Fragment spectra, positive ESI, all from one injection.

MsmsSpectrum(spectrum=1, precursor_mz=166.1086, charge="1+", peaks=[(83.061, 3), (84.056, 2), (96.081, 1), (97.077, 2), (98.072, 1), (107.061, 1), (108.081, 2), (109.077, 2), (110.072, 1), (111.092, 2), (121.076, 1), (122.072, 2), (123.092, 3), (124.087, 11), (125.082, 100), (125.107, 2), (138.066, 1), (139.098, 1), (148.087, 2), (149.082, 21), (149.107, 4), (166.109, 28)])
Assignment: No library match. Formula: undetermined. Neutral losses: NH3 to 149.082. Low-mass fragments fit 125.082 C5H9N4+. Retention 10.7 min.

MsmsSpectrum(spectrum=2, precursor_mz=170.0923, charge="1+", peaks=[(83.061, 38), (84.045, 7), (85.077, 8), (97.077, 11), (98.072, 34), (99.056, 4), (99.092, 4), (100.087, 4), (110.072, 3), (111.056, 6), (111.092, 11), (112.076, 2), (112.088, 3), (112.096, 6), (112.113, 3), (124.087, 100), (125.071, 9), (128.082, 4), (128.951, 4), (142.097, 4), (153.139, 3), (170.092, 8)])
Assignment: C7H12N3O2+; most likely C7H11N3O2 as [M+H]+. No structure assigned. Confidence 0.82. Retention 11.6 min.
Peaks:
  83.061 C4H7N2+ (loss of C3H5NO2)
  84.045 C4H6NO+ (loss of C3H6N2O)
  85.077 C4H9N2+ (loss of C3H3NO2)
  97.077 C5H9N2+ (loss of C2H3NO2)
  98.072 C4H8N3+ (loss of C3H4O2)
  111.056 C5H7N2O+ (loss of C2H5NO)
  111.092 C6H11N2+ (loss of CHNO2)
  125.071 C6H9N2O+ (loss of CH3NO)
  128.082 C5H10N3O+ (loss of C2H2O)
  142.097 C6H12N3O+ (loss of CO)
  170.092 C7H12N3O2+ (precursor)

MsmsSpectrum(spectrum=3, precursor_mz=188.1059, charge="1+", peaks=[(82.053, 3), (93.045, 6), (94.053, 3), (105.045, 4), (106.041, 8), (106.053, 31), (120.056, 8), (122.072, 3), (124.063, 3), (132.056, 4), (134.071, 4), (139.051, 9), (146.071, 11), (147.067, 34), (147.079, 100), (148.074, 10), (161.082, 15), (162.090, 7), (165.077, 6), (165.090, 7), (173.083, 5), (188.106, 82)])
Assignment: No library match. Formula: undetermined. Low-mass fragments fit 147.067 C7H7N4+, 146.071 C8H8N3+. Retention 10.5 min.

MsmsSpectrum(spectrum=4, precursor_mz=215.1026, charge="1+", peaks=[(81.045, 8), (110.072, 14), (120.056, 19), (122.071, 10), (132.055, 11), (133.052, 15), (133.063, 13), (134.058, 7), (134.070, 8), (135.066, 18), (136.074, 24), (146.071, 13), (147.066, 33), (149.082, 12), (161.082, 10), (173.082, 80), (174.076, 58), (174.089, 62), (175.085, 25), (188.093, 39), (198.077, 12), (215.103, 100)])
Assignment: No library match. Formula: undetermined. Low-mass fragments fit 174.076 C7H12NO4+, 135.066 C5H11O4+, 133.052 C6H5N4+, 110.072 C5H8N3+, 81.045 C4H5N2+. Often a marker: 110.072 (histidine immonium); isomers are possible. Retention 12.4 min.

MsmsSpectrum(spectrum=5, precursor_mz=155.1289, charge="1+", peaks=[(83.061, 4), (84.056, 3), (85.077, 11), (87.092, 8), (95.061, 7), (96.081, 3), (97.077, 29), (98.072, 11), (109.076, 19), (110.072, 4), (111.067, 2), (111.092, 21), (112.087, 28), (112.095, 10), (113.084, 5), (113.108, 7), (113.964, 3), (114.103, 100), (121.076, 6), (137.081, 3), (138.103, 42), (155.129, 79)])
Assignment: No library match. Formula: undetermined. Neutral losses: NH3 to 138.103. Low-mass fragments fit 114.103 C5H12N3+, 113.108 C6H13N2+, 112.087 C5H10N3+, 111.092 C6H11N2+, 109.076 C6H9N2+, 98.072 C4H8N3+, 97.077 C5H9N2+, 95.061 C5H7N2+, 87.092 C4H11N2+, 85.077 C4H9N2+. Retention 11.1 min.

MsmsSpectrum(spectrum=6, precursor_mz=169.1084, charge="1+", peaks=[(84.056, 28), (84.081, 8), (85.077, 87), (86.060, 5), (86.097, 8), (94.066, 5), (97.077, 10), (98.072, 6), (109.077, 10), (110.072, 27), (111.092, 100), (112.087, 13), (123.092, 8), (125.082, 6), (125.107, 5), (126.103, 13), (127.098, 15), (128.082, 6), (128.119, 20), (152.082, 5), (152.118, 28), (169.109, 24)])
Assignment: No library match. Formula: undetermined. Neutral losses: C2H2O to 127.098, HNCO to 126.103. Low-mass fragments fit 128.082 C5H10N3O+, 127.098 C5H11N4+, 126.103 C6H12N3+, 125.082 C5H9N4+, 123.092 C7H11N2+, 112.087 C5H10N3+, 111.092 C6H11N2+, 110.072 C5H8N3+, 109.077 C6H9N2+, 98.072 C4H8N3+, 97.077 C5H9N2+, 94.066 C6H8N+, 86.097 C5H12N+, 85.077 C4H9N2+, 84.081 C5H10N+, 84.056 C3H6N3+. Often a marker: 110.072 (histidine immonium); isomers are possible. Retention 12.1 min.

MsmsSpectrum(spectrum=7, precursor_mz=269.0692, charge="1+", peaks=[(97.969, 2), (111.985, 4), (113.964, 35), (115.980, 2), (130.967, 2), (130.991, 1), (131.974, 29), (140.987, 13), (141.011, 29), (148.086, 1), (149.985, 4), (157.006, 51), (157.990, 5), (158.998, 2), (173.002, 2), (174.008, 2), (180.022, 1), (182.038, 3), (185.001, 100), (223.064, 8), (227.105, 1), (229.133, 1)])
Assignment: Likely calcium adduct ion: CaC9H18O5Na+. Confidence 0.63. Retention 11.2 min.

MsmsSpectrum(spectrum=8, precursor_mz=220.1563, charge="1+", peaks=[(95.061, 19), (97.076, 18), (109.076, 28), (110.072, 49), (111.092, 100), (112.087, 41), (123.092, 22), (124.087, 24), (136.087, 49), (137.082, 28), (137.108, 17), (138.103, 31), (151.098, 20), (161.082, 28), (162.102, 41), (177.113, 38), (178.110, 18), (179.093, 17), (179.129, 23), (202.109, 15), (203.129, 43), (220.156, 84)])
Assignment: Tentative composition C11H18N5+. Another ion of the same compound would help confirm this. Confidence 0.66. Retention 14.1 min.
Peaks:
  95.061 C5H7N2+
  97.076 C5H9N2+
  109.076 C6H9N2+
  110.072 C5H8N3+
  111.092 C6H11N2+
  112.087 C5H10N3+
  123.092 C7H11N2+ (loss of C4H7N3)
  137.082 C6H9N4+ (loss of C5H9N)
  137.108 C8H13N2+ (loss of C3H5N3)
  138.103 C7H12N3+ (loss of C4H6N2)
  151.098 C7H11N4+ (loss of C4H7N)
  162.102 C9H12N3+ (loss of C2H6N2)
  178.110 C8H12N5+ (loss of C3H6)
  220.156 C11H18N5+ (precursor)

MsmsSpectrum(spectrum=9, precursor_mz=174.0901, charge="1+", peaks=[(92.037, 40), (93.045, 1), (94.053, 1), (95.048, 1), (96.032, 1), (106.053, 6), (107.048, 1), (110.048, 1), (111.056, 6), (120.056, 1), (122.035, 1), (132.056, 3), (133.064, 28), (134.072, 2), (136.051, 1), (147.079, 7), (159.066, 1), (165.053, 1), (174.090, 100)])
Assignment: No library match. Formula: undetermined. Neutral losses: HCN to 147.079. Low-mass fragments fit 132.056 C7H6N3+. Retention 9.2 min.

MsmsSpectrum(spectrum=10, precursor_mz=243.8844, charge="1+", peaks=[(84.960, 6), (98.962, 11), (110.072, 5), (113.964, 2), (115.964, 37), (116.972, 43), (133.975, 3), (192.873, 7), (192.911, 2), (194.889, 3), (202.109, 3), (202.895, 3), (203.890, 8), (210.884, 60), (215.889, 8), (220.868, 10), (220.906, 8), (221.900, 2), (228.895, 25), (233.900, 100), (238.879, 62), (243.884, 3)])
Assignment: Likely inorganic or metal-containing ion. Confidence 0.80. Retention 14.2 min.

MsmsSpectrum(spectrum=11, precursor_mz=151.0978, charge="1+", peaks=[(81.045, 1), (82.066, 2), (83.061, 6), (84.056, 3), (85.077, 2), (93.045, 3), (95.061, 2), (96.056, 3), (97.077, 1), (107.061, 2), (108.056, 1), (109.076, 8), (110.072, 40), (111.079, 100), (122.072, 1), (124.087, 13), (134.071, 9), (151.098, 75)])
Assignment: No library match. Formula: undetermined. Low-mass fragments fit 110.072 C5H8N3+, 109.076 C6H9N2+, 83.061 C4H7N2+. Often a marker: 110.072 (histidine immonium); isomers are possible. Retention 14.0 min.

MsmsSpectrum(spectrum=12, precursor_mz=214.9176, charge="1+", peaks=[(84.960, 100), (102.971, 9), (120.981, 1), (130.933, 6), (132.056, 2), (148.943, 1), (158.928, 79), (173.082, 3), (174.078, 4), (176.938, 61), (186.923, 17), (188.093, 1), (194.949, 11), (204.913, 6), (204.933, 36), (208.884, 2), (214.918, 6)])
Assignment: Likely inorganic or metal-containing ion. Confidence 0.80. Retention 14.2 min.

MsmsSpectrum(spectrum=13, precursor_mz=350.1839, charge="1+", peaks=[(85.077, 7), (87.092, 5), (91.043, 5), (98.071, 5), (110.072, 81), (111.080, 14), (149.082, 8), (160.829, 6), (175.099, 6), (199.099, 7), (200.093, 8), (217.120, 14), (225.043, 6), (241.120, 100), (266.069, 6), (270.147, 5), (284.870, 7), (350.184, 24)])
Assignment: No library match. Formula: undetermined. Low-mass fragments fit 110.072 C5H8N3+, 87.092 C4H11N2+, 85.077 C4H9N2+. Often a marker: 110.072 (histidine immonium); isomers are possible. Retention 11.2 min.

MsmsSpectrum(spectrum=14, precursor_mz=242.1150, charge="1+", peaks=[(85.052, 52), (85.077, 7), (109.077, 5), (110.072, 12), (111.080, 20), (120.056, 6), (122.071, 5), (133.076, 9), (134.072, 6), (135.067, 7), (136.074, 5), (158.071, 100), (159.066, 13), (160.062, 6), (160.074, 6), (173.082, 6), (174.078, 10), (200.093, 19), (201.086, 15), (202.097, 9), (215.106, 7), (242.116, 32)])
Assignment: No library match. Formula: undetermined. Neutral losses: C5H8O4 to 110.072. Low-mass fragments fit 174.078 C8H8N5+, 160.062 C7H6N5+, 135.067 C6H7N4+, 133.076 C8H9N2+, 85.077 C4H9N2+. Retention 11.2 min.

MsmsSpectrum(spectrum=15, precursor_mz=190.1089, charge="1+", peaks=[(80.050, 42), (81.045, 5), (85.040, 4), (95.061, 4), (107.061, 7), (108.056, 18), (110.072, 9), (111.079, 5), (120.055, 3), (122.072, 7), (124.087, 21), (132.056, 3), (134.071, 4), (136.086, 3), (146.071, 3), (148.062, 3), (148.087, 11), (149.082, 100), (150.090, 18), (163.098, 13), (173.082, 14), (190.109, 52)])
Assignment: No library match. Formula: undetermined. Neutral losses: NH3 to 173.082, HCN to 163.098. Low-mass fragments fit 173.082 C9H9N4+, 163.098 C8H11N4+, 110.072 C5H8N3+, 108.056 C5H6N3+, 107.061 C6H7N2+. Retention 10.4 min.

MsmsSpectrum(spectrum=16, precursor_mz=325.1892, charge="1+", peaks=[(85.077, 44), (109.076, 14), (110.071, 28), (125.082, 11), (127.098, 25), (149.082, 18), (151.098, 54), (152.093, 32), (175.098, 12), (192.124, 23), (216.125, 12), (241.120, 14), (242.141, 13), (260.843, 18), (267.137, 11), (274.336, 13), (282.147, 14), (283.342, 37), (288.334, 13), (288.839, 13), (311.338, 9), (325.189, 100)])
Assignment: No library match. Formula: undetermined. Low-mass fragments fit 152.093 C6H10N5+, 151.098 C7H11N4+, 149.082 C7H9N4+, 127.098 C5H11N4+, 125.082 C5H9N4+, 110.071 C5H8N3+, 109.076 C6H9N2+, 85.077 C4H9N2+. Often a marker: 110.071 (histidine immonium); isomers are possible. Retention 14.2 min.

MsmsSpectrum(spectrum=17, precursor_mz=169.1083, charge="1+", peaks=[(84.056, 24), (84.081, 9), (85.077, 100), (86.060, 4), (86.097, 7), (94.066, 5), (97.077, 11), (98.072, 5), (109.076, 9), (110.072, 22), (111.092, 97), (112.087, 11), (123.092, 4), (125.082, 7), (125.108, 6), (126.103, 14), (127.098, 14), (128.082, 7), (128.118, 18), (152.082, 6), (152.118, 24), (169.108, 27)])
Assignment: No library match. Formula: undetermined. Neutral losses: C2H2O to 127.098, HNCO to 126.103. Low-mass fragments fit 152.082 C7H10N3O+, 128.082 C5H10N3O+, 127.098 C5H11N4+, 126.103 C6H12N3+, 125.108 C7H13N2+, 125.082 C5H9N4+, 112.087 C5H10N3+, 111.092 C6H11N2+, 110.072 C5H8N3+, 109.076 C6H9N2+, 98.072 C4H8N3+, 97.077 C5H9N2+, 86.097 C5H12N+, 85.077 C4H9N2+, 84.081 C5H10N+, 84.056 C3H6N3+. Often a marker: 110.072 (histidine immonium); isomers are possible. Retention 12.9 min.

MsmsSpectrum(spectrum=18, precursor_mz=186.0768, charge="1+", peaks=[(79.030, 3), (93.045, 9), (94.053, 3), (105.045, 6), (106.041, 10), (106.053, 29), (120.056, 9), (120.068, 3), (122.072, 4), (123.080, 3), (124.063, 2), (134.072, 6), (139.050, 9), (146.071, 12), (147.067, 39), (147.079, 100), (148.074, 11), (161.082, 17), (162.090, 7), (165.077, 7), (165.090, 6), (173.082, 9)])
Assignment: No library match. Formula: undetermined. Low-mass fragments fit 147.067 C7H7N4+, 106.041 C5H4N3+, 105.045 C6H5N2+, 93.045 C5H5N2+. Retention 10.3 min.

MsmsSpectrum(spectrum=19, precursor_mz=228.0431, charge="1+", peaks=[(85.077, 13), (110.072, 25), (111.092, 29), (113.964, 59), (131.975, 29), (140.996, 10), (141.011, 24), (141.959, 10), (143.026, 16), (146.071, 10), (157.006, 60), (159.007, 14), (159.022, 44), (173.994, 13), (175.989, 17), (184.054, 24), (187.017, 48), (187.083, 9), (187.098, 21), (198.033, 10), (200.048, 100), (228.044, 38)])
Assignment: Likely iron adduct ion: FeC7H17O3Na+. Confidence 0.82. Retention 12.0 min.

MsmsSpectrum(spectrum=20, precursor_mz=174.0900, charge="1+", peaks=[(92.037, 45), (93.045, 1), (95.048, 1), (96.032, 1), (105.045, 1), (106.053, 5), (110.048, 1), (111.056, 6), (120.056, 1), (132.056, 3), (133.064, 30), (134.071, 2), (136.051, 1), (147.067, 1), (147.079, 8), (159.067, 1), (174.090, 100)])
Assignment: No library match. Formula: undetermined. Neutral losses: HCN to 147.079. Low-mass fragments fit 132.056 C7H6N3+. Retention 10.6 min.

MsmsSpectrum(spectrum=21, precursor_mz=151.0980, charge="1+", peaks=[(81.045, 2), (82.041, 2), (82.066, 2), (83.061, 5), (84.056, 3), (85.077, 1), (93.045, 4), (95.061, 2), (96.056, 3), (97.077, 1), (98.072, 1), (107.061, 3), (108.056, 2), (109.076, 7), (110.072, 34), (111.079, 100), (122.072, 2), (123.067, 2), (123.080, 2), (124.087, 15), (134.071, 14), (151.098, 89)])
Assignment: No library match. Formula: undetermined. Low-mass fragments fit 110.072 C5H8N3+, 109.076 C6H9N2+. Often a marker: 110.072 (histidine immonium); isomers are possible. Retention 10.5 min.

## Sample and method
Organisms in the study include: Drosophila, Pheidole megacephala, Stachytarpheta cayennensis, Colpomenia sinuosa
Mass spectrometer: Q Exactive
Run details: method: C18 reverse phase, positive mode, Q Exactive
Project: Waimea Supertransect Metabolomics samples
